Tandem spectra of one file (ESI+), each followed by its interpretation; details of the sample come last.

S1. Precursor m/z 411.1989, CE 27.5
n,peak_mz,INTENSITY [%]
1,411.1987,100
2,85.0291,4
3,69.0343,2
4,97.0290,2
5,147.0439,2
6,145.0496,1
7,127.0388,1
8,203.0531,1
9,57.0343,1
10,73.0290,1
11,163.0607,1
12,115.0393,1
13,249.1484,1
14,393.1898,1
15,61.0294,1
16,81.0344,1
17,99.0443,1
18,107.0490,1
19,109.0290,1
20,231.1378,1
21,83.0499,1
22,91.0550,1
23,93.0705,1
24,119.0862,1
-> Neutral losses: H2O to 393.1898. By mass alone: 163.0607 C6H11O5+, 127.0388 C6H7O3+, 119.0862 C9H11+, 115.0393 C5H7O3+, 109.0290 C6H5O2+, 107.0490 C7H7O+, 99.0443 C5H7O2+, 97.0290 C5H5O2+, 93.0705 C7H9+, 91.0550 C7H7+, 85.0291 C4H5O2+, 83.0499 C5H7O+, 73.0290 C3H5O2+. Possible markers: 163.0607 (hexose oxonium).

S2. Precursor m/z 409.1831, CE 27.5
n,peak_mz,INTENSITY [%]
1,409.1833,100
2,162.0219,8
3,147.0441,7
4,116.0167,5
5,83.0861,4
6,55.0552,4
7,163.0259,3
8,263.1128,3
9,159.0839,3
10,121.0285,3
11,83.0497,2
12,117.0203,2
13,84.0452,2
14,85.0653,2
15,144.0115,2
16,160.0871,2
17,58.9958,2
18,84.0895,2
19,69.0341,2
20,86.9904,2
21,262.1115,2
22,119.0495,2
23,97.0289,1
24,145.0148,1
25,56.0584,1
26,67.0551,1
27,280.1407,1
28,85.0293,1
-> Neutral losses: C5H7NO3 to 280.1407. By mass alone: 160.0871 C9H10N3+, 97.0289 C5H5O2+, 85.0653 C5H9O+, 83.0861 C6H11+, 83.0497 C5H7O+, 69.0341 C4H5O+.

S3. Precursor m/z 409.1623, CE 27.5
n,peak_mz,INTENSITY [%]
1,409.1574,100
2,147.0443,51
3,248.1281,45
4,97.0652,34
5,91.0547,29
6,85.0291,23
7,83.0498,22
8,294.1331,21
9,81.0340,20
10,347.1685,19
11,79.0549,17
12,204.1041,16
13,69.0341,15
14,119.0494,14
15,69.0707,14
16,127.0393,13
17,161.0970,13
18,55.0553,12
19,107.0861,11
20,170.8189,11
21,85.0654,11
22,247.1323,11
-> By mass alone: 127.0393 C6H7O3+, 107.0861 C8H11+, 97.0652 C6H9O+, 91.0547 C7H7+, 85.0654 C5H9O+, 85.0291 C4H5O2+, 83.0498 C5H7O+, 81.0340 C5H5O+, 79.0549 C6H7+, 69.0341 C4H5O+. Possible markers: 91.0547 (benzyl or tropylium).

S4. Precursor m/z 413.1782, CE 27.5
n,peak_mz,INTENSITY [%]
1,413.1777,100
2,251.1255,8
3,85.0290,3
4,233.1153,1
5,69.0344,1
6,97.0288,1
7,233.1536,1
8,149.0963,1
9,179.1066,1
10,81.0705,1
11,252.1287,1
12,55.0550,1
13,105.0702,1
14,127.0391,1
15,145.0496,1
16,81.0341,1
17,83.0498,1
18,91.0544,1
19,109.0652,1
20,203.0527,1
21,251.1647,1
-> Ion C18H30NaO9+, likely [M+Na]+ of C18H30O9; structure open.
Peak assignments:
- 55.0550 = C4H7+
- 69.0344 = C4H5O+
- 81.0341 = C5H5O+
- 81.0705 = C6H9+
- 83.0498 = C5H7O+
- 85.0290 = C4H5O2+
- 91.0544 = C7H7+
- 97.0288 = C5H5O2+
- 105.0702 = C8H9+
- 109.0652 = C7H9O+
- 127.0391 = C6H7O3+
- 145.0496 = C6H9O4+
- 149.0963 = C10H13O+
- 179.1066 = C11H15O2+
- 203.0527 = C6H12NaO6+
- 233.1153 = C12H18NaO3+ loss of C6H12O6
- 233.1536 = C15H21O2+ loss of C3H9NaO7
- 251.1255 = C12H20NaO4+ loss of C6H10O5
- 251.1647 = C15H23O3+ loss of C3H7NaO6
- 413.1777 = C18H30NaO9+ precursor

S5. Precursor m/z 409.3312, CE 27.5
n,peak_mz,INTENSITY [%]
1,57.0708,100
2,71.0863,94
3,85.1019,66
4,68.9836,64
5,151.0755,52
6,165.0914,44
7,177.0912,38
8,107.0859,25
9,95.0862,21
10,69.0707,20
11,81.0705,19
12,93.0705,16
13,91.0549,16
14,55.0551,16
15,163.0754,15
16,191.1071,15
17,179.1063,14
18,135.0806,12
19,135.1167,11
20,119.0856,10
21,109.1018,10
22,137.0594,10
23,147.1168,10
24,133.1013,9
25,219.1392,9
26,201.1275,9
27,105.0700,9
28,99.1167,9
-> By mass alone: 147.1168 C11H15+, 135.1167 C10H15+, 135.0806 C9H11O+, 133.1013 C10H13+, 119.0856 C9H11+, 109.1018 C8H13+, 107.0859 C8H11+, 105.0700 C8H9+, 99.1167 C7H15+, 95.0862 C7H11+, 93.0705 C7H9+, 91.0549 C7H7+, 85.1019 C6H13+, 81.0705 C6H9+. Possible markers: 91.0549 (benzyl or tropylium).

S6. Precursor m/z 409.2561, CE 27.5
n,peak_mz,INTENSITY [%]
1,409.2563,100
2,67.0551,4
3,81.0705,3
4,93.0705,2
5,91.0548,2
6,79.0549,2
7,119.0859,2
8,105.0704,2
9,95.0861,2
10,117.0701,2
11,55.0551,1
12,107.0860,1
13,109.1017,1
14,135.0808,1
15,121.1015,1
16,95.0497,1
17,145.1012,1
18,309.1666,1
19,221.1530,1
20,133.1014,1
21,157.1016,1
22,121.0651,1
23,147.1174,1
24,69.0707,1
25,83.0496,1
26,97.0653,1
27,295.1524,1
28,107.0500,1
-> Ion C21H38NaO6+, likely [M+Na]+ of C21H38O6; structure open.
Peak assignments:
- 55.0551 = C4H7+
- 67.0551 = C5H7+
- 69.0707 = C5H9+
- 79.0549 = C6H7+
- 81.0705 = C6H9+
- 83.0496 = C5H7O+
- 91.0548 = C7H7+
- 93.0705 = C7H9+
- 95.0497 = C6H7O+
- 95.0861 = C7H11+
- 97.0653 = C6H9O+
- 105.0704 = C8H9+
- 107.0500 = C7H7O+
- 107.0860 = C8H11+
- 109.1017 = C8H13+
- 117.0701 = C9H9+
- 119.0859 = C9H11+
- 121.0651 = C8H9O+
- 121.1015 = C9H13+
- 133.1014 = C10H13+
- 135.0808 = C9H11O+
- 145.1012 = C11H13+
- 147.1174 = C11H15+
- 157.1016 = C12H13+
- 295.1524 = C14H24NaO5+ loss of C7H14O
- 409.2563 = C21H38NaO6+ precursor

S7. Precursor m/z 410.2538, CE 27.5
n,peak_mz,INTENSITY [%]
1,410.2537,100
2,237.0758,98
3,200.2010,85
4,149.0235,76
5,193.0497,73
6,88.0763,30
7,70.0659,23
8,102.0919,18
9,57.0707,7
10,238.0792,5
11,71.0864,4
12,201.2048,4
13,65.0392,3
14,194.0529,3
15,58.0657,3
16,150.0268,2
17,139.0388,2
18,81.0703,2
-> Ion C22H36NO6+, likely [M+H]+ of C22H35NO6; structure open.
Ranked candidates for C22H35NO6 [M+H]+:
- CCCCCCCCN(CCO)CCOC(=O)c1ccc(C(=O)OCCO)cc1 (in silico), p=0.16
- none of these, p=0.84
Peak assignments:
- 57.0707 = C4H9+
- 70.0659 = C4H8N+
- 71.0864 = C5H11+
- 88.0763 = C4H10NO+
- 102.0919 = C5H12NO+
- 149.0235 = C8H5O3+
- 193.0497 = C10H9O4+
- 200.2010 = C12H26NO+
- 237.0758 = C12H13O5+ loss of C10H23NO
- 410.2537 = C22H36NO6+ precursor

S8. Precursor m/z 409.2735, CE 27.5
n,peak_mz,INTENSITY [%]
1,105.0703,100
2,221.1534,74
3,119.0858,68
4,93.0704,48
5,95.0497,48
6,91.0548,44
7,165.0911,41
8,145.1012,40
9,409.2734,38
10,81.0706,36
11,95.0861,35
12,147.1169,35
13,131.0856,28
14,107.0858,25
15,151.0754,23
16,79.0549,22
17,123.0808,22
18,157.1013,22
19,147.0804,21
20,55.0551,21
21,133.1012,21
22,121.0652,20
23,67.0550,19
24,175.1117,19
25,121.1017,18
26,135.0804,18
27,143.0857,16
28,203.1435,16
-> Ion C27H37O3+, likely [M+H]+ of C27H36O3; structure open.
Ranked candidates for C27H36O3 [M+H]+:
- Apo-10'-violaxanthal, CC(C=CC=O)=CC=CC=C(C)C=CC=C(C)C=CC12OC1(C)CC(O)CC2(C)C, p=0.23
- CC(C=CC=O)=CC=CC=C(C)C=CC=C(C)C1C=C2C(C)(C)CC(O)CC2(C)O1 (in silico), p=0.05
- CC(=O)CCCC(C)(C)C(=O)C=CC(C)=CC=CC(C)=CC=CC=C(C)C=CC=O, p=0.03
- none of these, p=0.69
Peak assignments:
- 55.0551 = C4H7+
- 67.0550 = C5H7+
- 79.0549 = C6H7+
- 81.0706 = C6H9+
- 91.0548 = C7H7+
- 93.0704 = C7H9+
- 95.0497 = C6H7O+
- 95.0861 = C7H11+
- 105.0703 = C8H9+
- 107.0858 = C8H11+
- 119.0858 = C9H11+
- 121.0652 = C8H9O+
- 121.1017 = C9H13+
- 123.0808 = C8H11O+
- 131.0856 = C10H11+
- 133.1012 = C10H13+
- 135.0804 = C9H11O+
- 143.0857 = C11H11+
- 145.1012 = C11H13+
- 147.0804 = C10H11O+
- 147.1169 = C11H15+
- 151.0754 = C9H11O2+
- 157.1013 = C12H13+
- 165.0911 = C10H13O2+
- 175.1117 = C12H15O+
- 203.1435 = C14H19O+
- 221.1534 = C14H21O2+ loss of C13H16O
- 409.2734 = C27H37O3+ precursor

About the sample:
Study organism: Lygodium japonicum
Acquired on: Q Exactive
Data set: Reference metabolome of Lygodium japonicum, several tissues, redundant spectra removed
